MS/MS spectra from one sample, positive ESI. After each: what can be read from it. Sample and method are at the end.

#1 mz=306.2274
81.0337(173) = C5H5O+;
81.0700(66) = C6H9+;
83.0857(126) = C6H11+;
95.0492(87) = C6H7O+;
111.0806(73) = C7H11O+ loss of C8H21NO4;
133.1013(101) = C10H13+ loss of C5H19NO5;
147.1170(129) = C11H15+ loss of C4H17NO5;
149.0965(65) = C10H13O+ loss of C5H19NO4;
157.1015(86) = C12H13+ loss of C3H19NO5;
175.1120(173) = C12H15O+ loss of C3H17NO4;
193.1225(1000) = C12H17O2+ loss of C3H15NO3;
194.1257(175);
225.1488(867) = C13H21O3+ loss of C2H11NO2;
226.1521(159)
Best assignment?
Best ion formula, uncertain: C15H32NO5+. The call may need more than this one scan. (p = 0.53). RT 4.6 min.

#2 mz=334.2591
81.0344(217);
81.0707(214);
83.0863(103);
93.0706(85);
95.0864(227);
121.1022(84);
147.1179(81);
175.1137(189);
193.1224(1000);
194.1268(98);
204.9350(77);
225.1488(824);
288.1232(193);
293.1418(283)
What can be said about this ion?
Small ions: 93.0706 C7H9+, 83.0863 C6H11+. RT 4.6 min.

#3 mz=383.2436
81.0708(163) = C6H9+;
95.0866(117);
109.1026(100);
111.0444(153) = C6H7O2+;
135.1187(105);
137.0597(1000) = C8H9O2+;
203.1831(115);
231.1745(216) = C16H23O+ loss of C5H12O5;
249.1851(164) = C16H25O2+ loss of C5H10O4;
277.1797(848) = C17H25O3+ loss of C4H10O3;
278.1834(217);
291.1952(300) = C18H27O3+ loss of C3H8O3;
295.1905(353) = C17H27O4+ loss of C4H8O2;
383.2434(231) = C21H35O6+ (precursor)
Best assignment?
Likely formula C21H34O6 ([M+H]+, ion C21H35O6+). (p = 0.79). RT 4.7 min.

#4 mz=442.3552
136.0621(31);
166.1248(23);
184.1336(30);
198.1492(28);
254.2113(167) = C15H28NO2+ loss of C10H20O3;
255.2149(31);
268.2264(45) = C16H30NO2+ loss of C9H18O3;
286.2372(1000) = C16H32NO3+ loss of C9H16O2;
287.2405(193);
424.3474(32);
442.3528(110) = C25H48NO5+ (precursor)
What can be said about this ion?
Best ion formula, uncertain: C25H48NO5+. (p = 0.69). RT 4.7 min.

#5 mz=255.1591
81.0701(456) = C6H9+ loss of C8H14O4;
95.0492(271) = C6H7O+ loss of C8H16O3;
97.0648(321) = C6H9O+ loss of C8H14O3;
107.0493(907) = C7H7O+ loss of C7H16O3;
121.1013(574) = C9H13+ loss of C5H10O4;
131.0856(467) = C10H11+ loss of C4H12O4;
135.1186(473);
145.1013(975) = C11H13+ loss of C3H10O4;
155.0858(294) = C12H11+ loss of C2H12O4;
163.1118(1000) = C11H15O+ loss of C3H8O3;
173.0963(970) = C12H13O+ loss of C2H10O3;
191.1069(819) = C12H15O2+ loss of C2H8O2;
195.1385(286) = C12H19O2+ loss of C2H4O2;
232.9284(283)
What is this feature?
Likely formula C14H22O4 ([M+H]+, ion C14H23O4+). (p = 0.86). RT 4.7 min.
Candidates for C14H22O4 [M+H]+, with the chance of each: 8% ethyl 7-(3-hydroxy-5-oxocyclopenten-1-yl)heptanoate, CCOC(=O)CCCCCCC1=CC(O)CC1=O; 4% 7-(3-ethoxy-5-oxocyclopenten-1-yl)heptanoic acid, CCOC1C=C(CCCCCCC(=O)O)C(=O)C1; 88% not listed

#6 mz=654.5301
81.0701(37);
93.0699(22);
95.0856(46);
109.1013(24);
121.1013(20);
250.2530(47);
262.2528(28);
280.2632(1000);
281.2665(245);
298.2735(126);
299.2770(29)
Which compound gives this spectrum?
Formula candidates: C38H72NO7+, score 0.59. Under C38H72NO7+: fragment formulas: 298.2735 C18H36NO2+, 280.2632 C18H34NO+, 250.2530 C17H32N+, 95.0856 C7H11+. RT 4.9 min.

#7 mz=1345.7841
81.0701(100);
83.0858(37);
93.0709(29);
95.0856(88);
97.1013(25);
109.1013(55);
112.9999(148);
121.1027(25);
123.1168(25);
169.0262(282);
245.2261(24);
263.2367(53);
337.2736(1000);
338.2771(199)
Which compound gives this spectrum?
Small ions: 109.1013 C8H13+, 95.0856 C7H11+, 81.0701 C6H9+. RT 5.3 min.

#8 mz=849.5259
81.0701(28);
83.0857(24);
85.1013(28);
95.0856(46) = C7H11+;
109.1013(24);
112.9999(246) = CH6O4P+;
169.0262(1000) = C4H10O5P+;
170.0295(47);
313.2733(355) = C19H37O3+;
314.2766(81);
407.2560(141) = C20H40O6P+;
408.2592(36);
447.3474(23);
573.4885(38)
Annotation?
Best ion formula, uncertain: C40H83O14P2+. (p = 0.67). RT 5.5 min.
Candidates for C20H41O7P [2M+H]+, with the chance of each: 30% CCCCCCCCCCCCCCCC(=O)OCC(O)COP(=O)(O)OC; 70% not listed

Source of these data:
Sample origin: Zea mays with Bacillus subtilis
MS platform: Q-Exactive
Preparation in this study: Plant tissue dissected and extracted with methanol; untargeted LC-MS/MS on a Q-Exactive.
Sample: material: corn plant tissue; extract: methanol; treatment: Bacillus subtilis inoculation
Data set: Corn-Bacillus Interaction V
Keywords: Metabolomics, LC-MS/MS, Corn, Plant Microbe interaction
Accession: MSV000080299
